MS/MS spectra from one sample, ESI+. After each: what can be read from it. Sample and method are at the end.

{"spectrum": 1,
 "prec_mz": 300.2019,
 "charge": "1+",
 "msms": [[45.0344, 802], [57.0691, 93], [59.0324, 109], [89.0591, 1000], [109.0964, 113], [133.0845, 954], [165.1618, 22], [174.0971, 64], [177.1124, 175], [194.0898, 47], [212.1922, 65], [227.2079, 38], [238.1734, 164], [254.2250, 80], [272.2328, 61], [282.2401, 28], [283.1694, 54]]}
[M+NH4]+ of C12H26O7, probably Hexaethylene glycol, OCCOCCOCCOCCOCCOCCO. Observed at 6266 s.
Peak assignments: 89.0591: C4H9O2+ from *CCOCCO; 57.0691: C4H9+; 45.0344: C2H5O+
Possible structures for C12H26O7 [M+NH4]+ (probability): Hexaethylene glycol, OCCOCCOCCOCCOCCOCCO: 0.88; none of these: 0.12

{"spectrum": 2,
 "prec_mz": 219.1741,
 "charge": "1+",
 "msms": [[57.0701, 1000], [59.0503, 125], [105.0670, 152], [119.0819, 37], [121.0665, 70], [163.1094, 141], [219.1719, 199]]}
The ion is C15H23O+. This scan alone may not settle the call. Observed at 6239 s.
Peak assignments: 219.1719: C15H23O+ (precursor); 57.0701: C4H9+
Possible structures for C15H22O [M+H]+ (probability): C=C1C=C(C(C)(C)C)C(=O)C(C(C)(C)C)=C1: 0.16; 3,5-Di-tert-butylbenzaldehyde, CC(C)(C)c1cc(C=O)cc(C(C)(C)C)c1: 0.04; none of these: 0.80

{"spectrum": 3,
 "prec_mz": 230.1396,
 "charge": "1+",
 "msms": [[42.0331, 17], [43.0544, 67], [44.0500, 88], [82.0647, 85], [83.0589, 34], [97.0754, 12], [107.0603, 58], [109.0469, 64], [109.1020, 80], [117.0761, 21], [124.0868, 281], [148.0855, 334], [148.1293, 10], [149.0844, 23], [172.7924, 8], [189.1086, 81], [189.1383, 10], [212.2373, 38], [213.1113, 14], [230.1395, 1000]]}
The ion is C12H16N5+. This scan alone may not settle the call. Observed at 6237 s.

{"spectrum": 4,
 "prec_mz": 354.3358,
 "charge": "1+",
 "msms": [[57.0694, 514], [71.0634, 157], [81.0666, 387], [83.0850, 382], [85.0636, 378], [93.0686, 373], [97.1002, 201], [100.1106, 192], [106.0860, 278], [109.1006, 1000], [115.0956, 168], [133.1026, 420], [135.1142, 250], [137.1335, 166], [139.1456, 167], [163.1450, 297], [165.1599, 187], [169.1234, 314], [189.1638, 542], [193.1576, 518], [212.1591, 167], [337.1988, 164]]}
Ion formula probably C22H44NO2+. Observed at 6276 s.

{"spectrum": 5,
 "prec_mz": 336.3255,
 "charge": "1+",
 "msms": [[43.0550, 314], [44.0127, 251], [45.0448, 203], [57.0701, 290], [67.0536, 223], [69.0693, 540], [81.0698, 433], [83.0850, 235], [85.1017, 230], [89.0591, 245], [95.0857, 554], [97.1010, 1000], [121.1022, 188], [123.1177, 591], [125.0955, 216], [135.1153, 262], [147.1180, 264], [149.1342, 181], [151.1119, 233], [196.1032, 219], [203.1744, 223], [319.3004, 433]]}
Ion formula probably C22H42NO+. Observed at 6246 s.
Peak assignments: 319.3004: C22H39O+ (NH3 lost); 151.1119: C10H15O+; 125.0955: C8H13O+; 97.1010: C7H13+; 95.0857: C7H11+; 85.1017: C6H13+; 83.0850: C6H11+; 81.0698: C6H9+; 69.0693: C5H9+; 67.0536: C5H7+; 57.0701: C4H9+; 44.0127: CH2NO+; 43.0550: C3H7+

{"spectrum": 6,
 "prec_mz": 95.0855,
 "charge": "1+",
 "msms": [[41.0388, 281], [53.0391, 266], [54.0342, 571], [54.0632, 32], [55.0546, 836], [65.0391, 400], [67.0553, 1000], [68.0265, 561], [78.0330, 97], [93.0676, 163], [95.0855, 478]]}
The ion is C7H11+. This scan alone may not settle the call. Observed at 6254 s.

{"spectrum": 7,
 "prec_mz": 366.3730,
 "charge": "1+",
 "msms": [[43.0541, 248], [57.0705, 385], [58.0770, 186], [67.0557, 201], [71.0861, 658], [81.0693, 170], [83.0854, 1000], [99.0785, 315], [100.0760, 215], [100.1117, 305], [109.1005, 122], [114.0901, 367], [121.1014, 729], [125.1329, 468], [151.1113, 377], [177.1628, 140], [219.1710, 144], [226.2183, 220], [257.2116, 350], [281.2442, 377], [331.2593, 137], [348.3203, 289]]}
A weak lead: FA 24:1 amide, C24H47NO, [M+H]+. Observed at 6279 s.
Peak assignments: 177.1628: C13H21+; 151.1113: C10H15O+; 125.1329: C9H17+; 121.1014: C9H13+; 114.0901: C6H12NO+; 109.1005: C8H13+; 100.1117: C6H14N+; 100.0760: C5H10NO+; 83.0854: C6H11+; 81.0693: C6H9+; 71.0861: C5H11+; 57.0705: C4H9+; 43.0541: C3H7+

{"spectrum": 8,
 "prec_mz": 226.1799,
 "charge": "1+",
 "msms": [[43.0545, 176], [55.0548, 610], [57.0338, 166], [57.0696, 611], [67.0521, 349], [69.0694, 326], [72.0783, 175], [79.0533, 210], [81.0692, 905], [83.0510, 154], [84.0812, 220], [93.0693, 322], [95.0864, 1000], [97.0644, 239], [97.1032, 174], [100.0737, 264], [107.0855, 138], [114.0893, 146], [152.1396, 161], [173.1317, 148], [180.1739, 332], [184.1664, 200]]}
The ion is C13H24NO2+. Observed at 6258 s.
Peak assignments: 180.1739: C12H22N+ (CH2O2 lost); 173.1317: C13H17+ (2 H2O + NH3 lost); 107.0855: C8H11+; 97.0644: C6H9O+; 93.0693: C7H9+; 84.0812: C5H10N+; 81.0692: C6H9+; 79.0533: C6H7+; 69.0694: C5H9+; 57.0696: C4H9+; 57.0338: C3H5O+; 55.0548: C4H7+; 43.0545: C3H7+

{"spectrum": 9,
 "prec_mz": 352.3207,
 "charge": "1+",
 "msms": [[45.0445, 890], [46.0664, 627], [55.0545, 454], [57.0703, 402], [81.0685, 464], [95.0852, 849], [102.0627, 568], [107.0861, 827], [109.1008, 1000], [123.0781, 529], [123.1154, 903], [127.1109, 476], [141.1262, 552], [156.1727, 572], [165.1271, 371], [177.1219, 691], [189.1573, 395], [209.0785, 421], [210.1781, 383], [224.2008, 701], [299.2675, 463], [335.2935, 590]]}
The ion is C22H42NO2+. Observed at 6270 s.

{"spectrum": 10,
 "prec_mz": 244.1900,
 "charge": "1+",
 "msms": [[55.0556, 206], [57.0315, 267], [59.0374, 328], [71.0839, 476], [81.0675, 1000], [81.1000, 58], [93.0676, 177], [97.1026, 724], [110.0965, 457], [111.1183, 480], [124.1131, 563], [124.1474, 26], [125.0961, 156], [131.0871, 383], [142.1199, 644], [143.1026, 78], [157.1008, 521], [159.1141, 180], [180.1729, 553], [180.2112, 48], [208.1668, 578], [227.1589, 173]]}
Ion formula probably C13H26NO3+. Observed at 6276 s.

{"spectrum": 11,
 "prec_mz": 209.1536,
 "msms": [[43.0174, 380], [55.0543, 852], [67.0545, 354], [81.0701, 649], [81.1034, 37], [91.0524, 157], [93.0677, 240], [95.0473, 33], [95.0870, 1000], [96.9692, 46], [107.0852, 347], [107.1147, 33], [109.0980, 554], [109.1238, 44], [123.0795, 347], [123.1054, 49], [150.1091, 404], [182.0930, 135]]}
The ion is C13H21O2+. Observed at 6247 s.
Peak assignments: 123.0795: C8H11O+ (C5H10O lost); 107.0852: C8H11+; 81.0701: C6H9+; 67.0545: C5H7+; 55.0543: C4H7+; 43.0174: C2H3O+

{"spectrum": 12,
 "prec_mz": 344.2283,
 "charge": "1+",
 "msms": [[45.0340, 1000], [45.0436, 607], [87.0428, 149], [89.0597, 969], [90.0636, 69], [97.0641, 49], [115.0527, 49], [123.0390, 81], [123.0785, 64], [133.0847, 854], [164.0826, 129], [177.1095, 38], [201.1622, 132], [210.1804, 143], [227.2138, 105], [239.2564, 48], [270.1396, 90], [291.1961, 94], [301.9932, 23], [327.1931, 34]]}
[M+NH4]+ of C14H30O8; best candidate, uncertain: heptaethylene glycol, OCCOCCOCCOCCOCCOCCOCCO. This scan alone may not settle the call. Observed at 6245 s.
Peak assignments: 164.0826: C10H12O2+•; 133.0847: C6H13O3+; 97.0641: C6H9O+; 89.0597: C4H9O2+; 45.0340: C2H5O+
Possible structures for C14H30O8 [M+NH4]+ (probability): heptaethylene glycol, OCCOCCOCCOCCOCCOCCOCCO: 0.52; none of these: 0.48

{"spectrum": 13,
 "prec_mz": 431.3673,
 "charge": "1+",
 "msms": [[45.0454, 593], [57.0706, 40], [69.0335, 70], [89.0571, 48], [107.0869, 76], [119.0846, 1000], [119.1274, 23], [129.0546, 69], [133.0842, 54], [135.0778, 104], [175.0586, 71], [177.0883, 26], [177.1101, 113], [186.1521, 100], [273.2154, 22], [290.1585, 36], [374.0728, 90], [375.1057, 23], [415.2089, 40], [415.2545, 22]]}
Low-mass fragments fit 129.0546 C6H9O3+, 119.0846 C9H11+. Formula: undetermined. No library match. Observed at 6252 s.

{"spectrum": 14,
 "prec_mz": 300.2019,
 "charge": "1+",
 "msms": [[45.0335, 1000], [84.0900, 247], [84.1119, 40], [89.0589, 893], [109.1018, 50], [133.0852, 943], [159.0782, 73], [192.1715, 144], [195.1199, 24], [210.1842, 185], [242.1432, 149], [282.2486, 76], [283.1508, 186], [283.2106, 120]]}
[M+NH4]+ of C12H26O7, probably Hexaethylene glycol, OCCOCCOCCOCCOCCOCCO. Observed at 6241 s.
Peak assignments: 133.0852: C6H13O3+ from *CCOCCOCCO; 109.1018: C8H13+; 89.0589: C4H9O2+ from *CCOCCO; 45.0335: C2H5O+
Possible structures for C12H26O7 [M+NH4]+ (probability): Hexaethylene glycol, OCCOCCOCCOCCOCCOCCO: 0.87; none of these: 0.13

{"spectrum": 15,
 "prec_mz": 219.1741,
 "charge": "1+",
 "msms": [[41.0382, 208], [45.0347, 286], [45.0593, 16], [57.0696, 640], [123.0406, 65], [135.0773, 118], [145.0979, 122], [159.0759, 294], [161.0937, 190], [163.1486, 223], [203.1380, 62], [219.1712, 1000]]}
Low-mass fragments fit 163.1486 C12H19+, 57.0696 C4H9+, 41.0382 C3H5+. Formula: undetermined. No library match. Observed at 6268 s.

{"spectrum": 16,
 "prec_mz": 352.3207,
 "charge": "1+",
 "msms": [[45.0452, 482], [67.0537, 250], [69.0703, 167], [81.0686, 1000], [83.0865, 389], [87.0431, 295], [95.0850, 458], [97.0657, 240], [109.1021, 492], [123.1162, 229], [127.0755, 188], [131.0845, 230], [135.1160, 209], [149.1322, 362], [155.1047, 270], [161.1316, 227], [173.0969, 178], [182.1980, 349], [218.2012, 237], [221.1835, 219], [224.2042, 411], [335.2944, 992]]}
The ion is C22H42NO2+. Observed at 6235 s.

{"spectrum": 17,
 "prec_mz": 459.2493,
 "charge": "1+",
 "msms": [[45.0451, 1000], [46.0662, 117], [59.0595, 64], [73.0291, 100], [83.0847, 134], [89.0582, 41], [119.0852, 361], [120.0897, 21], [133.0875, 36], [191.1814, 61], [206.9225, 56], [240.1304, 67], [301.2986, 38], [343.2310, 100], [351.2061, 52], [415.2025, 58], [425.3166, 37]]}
Low-mass fragments fit 119.0852 C9H11+, 83.0847 C6H11+, 73.0291 C3H5O2+, 59.0595 C2H7N2+. Formula: undetermined. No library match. Observed at 6249 s.

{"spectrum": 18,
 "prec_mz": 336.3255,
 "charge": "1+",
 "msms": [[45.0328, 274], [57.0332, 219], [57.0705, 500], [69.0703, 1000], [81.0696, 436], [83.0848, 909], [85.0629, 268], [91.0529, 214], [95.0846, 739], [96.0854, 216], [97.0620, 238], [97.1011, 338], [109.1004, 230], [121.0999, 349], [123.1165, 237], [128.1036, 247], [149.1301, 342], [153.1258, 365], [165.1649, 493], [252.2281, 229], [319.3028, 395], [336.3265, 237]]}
A weak lead: FA 22:2 amide, C22H41NO, [M+H]+. Observed at 6277 s.

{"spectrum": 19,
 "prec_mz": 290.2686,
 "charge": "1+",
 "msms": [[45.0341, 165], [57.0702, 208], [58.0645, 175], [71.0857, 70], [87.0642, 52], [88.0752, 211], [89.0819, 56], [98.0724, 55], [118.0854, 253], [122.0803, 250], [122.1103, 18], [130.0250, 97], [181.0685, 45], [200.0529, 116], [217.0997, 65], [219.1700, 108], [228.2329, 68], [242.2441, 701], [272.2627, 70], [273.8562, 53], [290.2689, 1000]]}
Ion C16H36NO3+, likely [M+H]+ of C16H35NO3; structure open. Observed at 6256 s.
Peak assignments: 290.2689: C16H36NO3+ (precursor); 228.2329: C14H30NO+ (C2H6O2 lost); 122.0803: C4H12NO3+; 118.0854: C5H12NO2+; 88.0752: C4H10NO+; 71.0857: C5H11+; 58.0645: C3H8N+; 57.0702: C4H9+; 45.0341: C2H5O+

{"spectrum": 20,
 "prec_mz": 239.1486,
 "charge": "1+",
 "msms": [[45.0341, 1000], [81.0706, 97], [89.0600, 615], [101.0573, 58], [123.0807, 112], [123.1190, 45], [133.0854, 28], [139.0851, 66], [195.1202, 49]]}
Likely pentaethylene glycol, OCCOCCOCCOCCOCCO or a close isomer (C10H22O6, [M+H]+). Class: Organooxygen compounds. Observed at 6224 s.
Peak assignments: 123.0807: C8H11O+; 89.0600: C4H9O2+; 81.0706: C6H9+; 45.0341: C2H5O+
Possible structures for C10H22O6 [M+H]+ (probability): pentaethylene glycol, OCCOCCOCCOCCOCCO: 0.32; none of these: 0.68

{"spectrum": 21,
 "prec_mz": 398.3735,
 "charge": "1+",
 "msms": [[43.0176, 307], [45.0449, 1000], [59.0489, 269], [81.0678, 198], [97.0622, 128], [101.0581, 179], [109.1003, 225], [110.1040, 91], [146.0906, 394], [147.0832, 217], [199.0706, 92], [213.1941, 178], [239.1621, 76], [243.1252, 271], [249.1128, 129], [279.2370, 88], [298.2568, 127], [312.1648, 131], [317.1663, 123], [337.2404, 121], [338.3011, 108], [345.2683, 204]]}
Low-mass fragments fit 109.1003 C8H13+, 59.0489 C3H7O+, 43.0176 C2H3O+. Formula: undetermined. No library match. Observed at 6260 s.

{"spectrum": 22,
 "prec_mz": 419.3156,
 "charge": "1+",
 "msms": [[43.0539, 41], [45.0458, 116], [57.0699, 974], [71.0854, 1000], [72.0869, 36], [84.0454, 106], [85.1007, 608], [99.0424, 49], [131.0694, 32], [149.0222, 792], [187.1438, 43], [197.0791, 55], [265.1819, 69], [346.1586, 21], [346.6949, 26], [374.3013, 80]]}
Low-mass fragments fit 85.1007 C6H13+, 71.0854 C5H11+, 57.0699 C4H9+. Formula: undetermined. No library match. Observed at 6226 s.

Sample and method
Organism: Homo sapiens
Instrument: 6545 Q-TOF LC/MS
Dose: 2 uL injection
Data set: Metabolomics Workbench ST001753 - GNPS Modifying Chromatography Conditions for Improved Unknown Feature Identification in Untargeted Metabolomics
Tags: GNPS
